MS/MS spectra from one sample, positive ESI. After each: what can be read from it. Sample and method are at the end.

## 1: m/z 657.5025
55.0545:2[C4H7+] 56.0495:2 57.0700:3[C4H9+] 60.0445:16 67.0541:3[C5H7+] 69.0697:6[C5H9+] 74.0965:2 81.0696:7[C6H9+] 83.0852:3[C6H11+] 85.1009:2[C6H13+] 86.0599:2 95.0850:3[C7H11+] 97.0641:2[C6H9O+] 97.1008:3[C7H13+] 97.8756:1 107.0854:2[C8H11+] 109.1009:8[C8H13+] 121.1005:3 264.2676:8 282.2788:13 283.2832:2 300.2879:4 303.2302:2[C20H31O2+] 319.2235:30[C18H32NaO3+] 320.2258:2 321.2388:9[C18H34NaO3+] 375.2480:8 377.2662:6[C21H38NaO4+] 638.6074:3 639.5972:2 657.5035:100[C39H70NaO6+ (precursor)]
ID: Best ion formula, uncertain: C39H70NaO6+. Observed at 10.6 min.

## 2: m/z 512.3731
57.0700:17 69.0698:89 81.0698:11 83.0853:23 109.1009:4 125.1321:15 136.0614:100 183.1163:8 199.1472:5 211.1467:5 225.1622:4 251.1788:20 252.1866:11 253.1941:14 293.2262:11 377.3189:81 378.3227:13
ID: Small ions: 136.0614 C5H6N5+, 125.1321 C9H17+, 83.0853 C6H11+, 81.0698 C6H9+, 69.0698 C5H9+, 57.0700 C4H9+. Possible markers: 136.0614 (protonated adenine). Observed at 10.6 min.

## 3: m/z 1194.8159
83.0488:11[C5H7O+] 107.0488:20[C7H7O+ hydroxybenzyl] 149.0591:12[C9H9O2+] 163.1111:41[C11H15O+] 205.1216:13[C13H17O2+] 219.1734:100[C15H23O+ from *Cc1cc(C(C)(C)C)c(O)c(C(C)(C)C)c1] 220.1768:6 415.1731:14[C23H27O7+] 471.2357:6[C27H35O7+] 563.2245:89 564.2280:13 619.2865:46 620.2898:7 675.3483:44 676.3517:8 711.2751:7 729.2867:25[C41H45O12+] 731.4112:45[C44H59O9+] 732.4146:9 785.3483:16[C45H53O12+] 787.4730:13[C48H67O9+] 841.4099:8 843.5348:9 899.5979:8[C56H83O9+]
ID: [M+NH4]+ of C73H108O12, probably Antioxidant 1010, CC(C)(C)c1cc(CCC(=O)OCC(COC(=O)CCc2cc(C(C)(C)C)c(O)c(C(C)(C)C)c2)(COC(=O)CCc2cc(C(C)(C)C)c(O)c(C(C)(C)C)c2)COC(=O)CCc2cc(C(C)(C)C)c(O)c(C(C)(C)C)c2)cc(C(C)(C)C)c1O. (p = 0.84). Observed at 10.6 min.
Ranked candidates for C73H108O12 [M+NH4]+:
  Antioxidant 1010, CC(C)(C)c1cc(CCC(=O)OCC(COC(=O)CCc2cc(C(C)(C)C)c(O)c(C(C)(C)C)c2)(COC(=O)CCc2cc(C(C)(C)C)c(O)c(C(C)(C)C)c2)COC(=O)CCc2cc(C(C)(C)C)c(O)c(C(C)(C)C)c2)cc(C(C)(C)C)c1O, p=0.84
  other, p=0.16

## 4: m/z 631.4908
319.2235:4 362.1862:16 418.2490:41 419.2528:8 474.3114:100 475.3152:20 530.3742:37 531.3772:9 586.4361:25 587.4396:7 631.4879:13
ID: Best ion formula, uncertain: C37H68NaO6+. A better scan would help confirm this. Some main peaks are unassigned, so the spectrum may be mixed. Observed at 10.7 min.

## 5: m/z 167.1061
67.0541:5[C5H7+] 79.0540:23[C6H7+] 81.0696:10[C6H9+] 93.0696:15[C7H9+] 97.0645:9[C6H9O+] 109.0757:6 111.0437:14[C6H7O2+] 121.1008:37 123.0801:8[C8H11O+] 124.0866:13 125.0594:38[C7H9O2+] 125.0818:100 149.0959:12[C10H13O+] 150.1020:9 167.1061:39[C10H15O2+ (precursor)]
ID: Likely formula C10H14O2 ([M+H]+, ion C10H15O2+). (p = 0.76). Observed at 10.7 min.
Ranked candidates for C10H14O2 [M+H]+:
  Perillic acid, C=C(C)C1CC=C(C(=O)O)CC1, p=0.10
  6-Pentyl-2H-pyran-2-one, CCCCCc1cccc(=O)o1, p=0.05
  Nepetalactone, CC1=COC(=O)C2C(C)CCC12, p=0.05
  other, p=0.80

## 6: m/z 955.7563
67.0542:4[C5H7+] 69.0698:3[C5H9+] 71.0855:2[C5H11+] 81.0697:7[C6H9+] 83.0853:4[C6H11+] 91.0540:1[C7H7+] 93.0698:2[C7H9+] 95.0853:6[C7H11+] 97.1010:3[C7H13+] 99.0803:1[C6H11O+] 107.0850:2[C8H11+] 109.1007:5[C8H13+] 121.1008:3 123.1166:2[C9H15+] 125.0962:1[C8H13O+] 133.1012:2[C10H13+] 135.1166:3[C10H15+] 275.2006:2[C18H27O2+] 306.2777:3 335.2188:2[C18H32NaO4+] 337.2734:1[C21H37O3+] 351.2150:2[C20H31O5+] 353.2286:26[C18H34NaO5+] 354.2323:3 389.1794:2[C18H29O9+] 406.1852:4 407.1877:4 599.5019:1[C39H67O4+] 603.5347:2[C39H71O4+] 629.4780:2[C39H65O6+] 671.4854:2[C39H68NaO7+] 672.4836:3 673.4975:28[C39H70NaO7+] 674.5003:7 675.5118:1 955.7540:100[C57H104NaO9+ (precursor)]
ID: Best ion formula, uncertain: C57H104NaO9+. Observed at 10.7 min.

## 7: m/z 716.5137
57.0700:9[C4H9+] 67.0541:10[C5H7+] 69.0697:8[C5H9+] 71.0853:8[C5H11+] 81.0696:13[C6H9+] 83.0853:7[C6H11+] 85.0758:100[C4H9N2+] 85.1010:5[C6H13+] 95.0851:14[C7H11+] 109.1009:8[C8H13+] 123.1165:6[C9H15+] 130.1587:13[C8H20N+] 131.0812:21[C5H11N2O2+] 282.2777:14[C18H36NO+] 306.2781:77[C20H36NO+] 307.2814:7 313.2724:13[C19H37O3+] 575.4993:15[C32H67N2O6+]
ID: Best ion formula, uncertain: C36H70N5O9+. This ion alone may not settle the call. (p = 0.51). Observed at 10.7 min.

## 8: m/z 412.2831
97.0645:6[C6H9O+] 109.1010:5[C8H13+] 119.0854:5[C9H11+] 143.0852:10[C11H11+] 161.1322:4[C12H17+] 170.1171:14[C9H16NO2+] 182.1171:71[C10H16NO2+] 183.1200:5 196.0962:10[C10H14NO3+] 196.1330:6[C11H18NO2+] 201.1631:5[C15H21+] 213.1631:13[C16H21+] 214.1068:100 215.1102:7 217.1943:7[C16H25+] 224.1639:6[C13H22NO2+] 225.1632:10[C17H21+] 231.1737:8[C16H23O+] 384.2886:6[C25H38NO2+] 394.2727:20[C26H36NO2+] 412.2831:43[C26H38NO3+ (precursor)]
ID: Ion formula C26H38NO3+; adduct and structure open. (p = 0.99). Observed at 10.7 min.

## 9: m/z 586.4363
57.0700:7[C4H9+] 306.1241:14[C16H21NO3P+] 362.1866:36[C20H29NO3P+] 418.2490:58[C24H37NO3P+] 419.2520:8 474.3114:100[C28H45NO3P+] 475.3146:16 530.3741:31[C32H53NO3P+] 531.3770:6 586.4360:13[C36H61NO3P+ (precursor)]
ID: Likely formula C36H60NO3P ([M+H]+, ion C36H61NO3P+). Likely class: Benzene and substituted derivatives. (p = 0.83). Observed at 10.7 min.
Ranked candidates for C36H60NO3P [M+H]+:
  CCCCN(CCCC)P(=O)(Oc1ccc(C(C)(C)C)cc1C(C)(C)C)Oc1ccc(C(C)(C)C)cc1C(C)(C)C (in silico), p=0.11
  CC(C)(C)c1cc(C(C)(C)C)c(OP(N)(=O)Oc2c(C(C)(C)C)cc(C(C)(C)C)cc2C(C)(C)C)c(C(C)(C)C)c1 (in silico), p=0.03
  other, p=0.86

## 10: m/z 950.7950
67.0542:50[C5H7+] 69.0698:33[C5H9+] 71.0854:16[C5H11+] 79.0540:12[C6H7+] 81.0697:55[C6H9+] 83.0852:37[C6H11+] 93.0697:30[C7H9+] 95.0853:55[C7H11+] 97.1009:28[C7H13+] 99.0801:15[C6H11O+] 107.0852:22[C8H11+] 109.1009:63[C8H13+] 111.1164:13[C8H15+] 119.0852:10[C9H11+] 121.1008:30 123.1164:14[C9H15+] 133.1008:10[C10H13+] 135.1164:30[C10H15+] 149.1320:21[C11H17+] 173.1173:14[C9H17O3+] 265.2517:16[C18H33O+] 277.2151:27[C18H29O2+] 339.2879:16[C21H39O3+] 351.2144:9[C20H31O5+] 491.3690:14 493.3871:100[C30H53O5+] 494.3907:16 533.4189:39[C33H57O5+] 534.4203:10 603.5322:76[C39H71O4+] 604.5370:17 615.4956:37 616.4978:10 633.5070:14[C39H69O6+] 669.4692:9 773.6239:12
ID: Best ion formula, uncertain: C57H108NO9+. Observed at 10.7 min.

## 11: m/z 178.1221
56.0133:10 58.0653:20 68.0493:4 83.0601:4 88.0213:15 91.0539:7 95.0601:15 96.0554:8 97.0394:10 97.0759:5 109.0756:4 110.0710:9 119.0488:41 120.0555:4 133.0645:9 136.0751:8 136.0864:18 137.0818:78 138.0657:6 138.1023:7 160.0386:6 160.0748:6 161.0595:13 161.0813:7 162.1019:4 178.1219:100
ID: Ion formula C11H16NO+; adduct and structure open. Observed at 10.7 min.

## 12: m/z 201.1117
67.0541:7[C5H7+] 79.0540:22[C6H7+] 81.0696:10[C6H9+] 91.0538:8[C7H7+] 93.0696:26[C7H9+] 95.0853:13[C7H11+] 97.0646:9[C6H9O+] 102.0911:13 109.1009:14[C8H13+] 118.0396:13 119.0852:24[C9H11+] 120.0554:14 121.0639:7[C8H9O+] 121.1007:21 122.1044:9 123.0437:8[C7H7O2+] 123.0800:8[C8H11O+] 127.0275:6 128.1430:19 136.0501:11 137.0957:21[C9H13O+] 145.1008:8 147.0800:24[C10H11O+] 154.0940:12 155.0957:10 157.0491:18[C7H9O4+] 158.0524:39 159.0536:7 159.0660:26 160.0738:27 161.0817:67 165.0905:100[C10H13O2+] 179.0923:11 182.0887:10 183.1016:56[C10H15O3+] 201.1120:45[C10H17O4+ (precursor)]
ID: Likely formula C10H16O4 ([M+H]+, ion C10H17O4+). (p = 0.83). Observed at 10.7 min.

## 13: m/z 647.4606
95.0853:1[C7H11+] 207.0987:18[C10H16NaO3+] 423.2079:3 463.3532:31[C30H48NaO2+] 464.3553:4 479.2684:9 535.3327:24 536.3323:5 591.3954:6 647.4611:100[C40H64NaO5+ (precursor)]
ID: Best ion formula, uncertain: C40H64NaO5+. This ion alone may not settle the call. (p = 0.79). Observed at 10.8 min.

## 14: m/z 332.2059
57.0702:16[C4H9+] 69.0699:15[C5H9+] 81.0697:34[C6H9+] 83.0852:15[C6H11+] 91.0539:12[C7H7+] 93.0699:15[C7H9+] 95.0853:47[C7H11+] 102.0545:14 107.0854:41[C8H11+] 109.1009:40[C8H13+] 113.0596:10[C6H9O2+] 119.0848:14[C9H11+] 121.1006:29 123.0437:11[C7H7O2+] 126.0182:9 133.1007:16[C10H13+] 135.1163:80[C10H15+] 141.0537:8[C7H9O3+] 144.0650:8 147.1165:12[C11H15+] 149.1317:9[C11H17+] 152.0340:48[C7H6NO3+] 153.1268:8[C10H17O+] 157.0999:9[C12H13+] 163.1478:100[C12H19+] 170.0441:13[C7H8NO4+] 185.8248:10 188.0552:72[C7H10NO5+] 189.1265:10[C13H17O+] 191.1792:42[C14H23+] 203.1056:9[C13H15O2+] 248.0200:8 258.1324:10[C12H20NO5+] 277.1323:9 304.1905:33 314.1755:16
ID: Best ion formula, uncertain: C16H30NO6+. A better scan would help confirm this. (p = 0.88). Observed at 10.8 min.

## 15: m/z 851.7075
67.0542:37[C5H7+] 69.0698:26[C5H9+] 71.0853:32[C5H11+] 79.0542:10[C6H7+] 81.0696:51[C6H9+] 83.0853:26[C6H11+] 85.1009:20[C6H13+] 91.0544:11[C7H7+] 93.0698:19[C7H9+] 95.0853:55[C7H11+] 97.1008:20[C7H13+] 105.0701:10[C8H9+] 107.0855:14[C8H11+] 109.1010:30[C8H13+] 119.0852:15[C9H11+] 121.1008:16 123.1166:17[C9H15+] 131.0856:12[C10H11+] 133.1015:11[C10H13+] 135.1165:14[C10H15+] 137.1330:9[C10H17+] 145.1003:20[C11H13+] 147.1169:12[C11H15+] 149.1326:13[C11H17+] 159.1172:11[C12H15+] 161.1326:10[C12H17+] 171.1172:9[C13H15+] 187.1483:9[C14H19+] 199.1489:9 201.1634:13[C15H21+] 313.2752:15 521.4343:21[C36H57O2+] 539.4482:11 595.4703:45[C39H63O4+] 596.4786:12[C39H64O4+•] 851.7142:100[C55H95O6+ (precursor)]
ID: Best ion formula, uncertain: C55H95O6+. A better scan would help confirm this. (p = 0.77). Observed at 10.8 min.

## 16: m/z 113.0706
54.0340:12[C3H4N+] 69.0334:20[C4H5O+] 70.0650:17[C4H8N+] 71.0602:5[C3H7N2+] 72.0806:6 83.0601:100[C4H7N2+] 95.0601:6[C5H7N2+] 96.0805:13 97.0758:5 113.0706:11[C5H9N2O+ (precursor)]
ID: Likely formula C5H8N2O ([M+H]+, ion C5H9N2O+). (p = 0.75). Observed at 10.8 min.

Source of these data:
Sample origin: Alternaria
Instrument: Q Exactive
Sample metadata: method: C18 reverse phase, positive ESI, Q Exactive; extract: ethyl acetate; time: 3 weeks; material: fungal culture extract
Title: Chemical and Genetic Fungal Diversity
Keywords: LCMS, ALTERNARIA
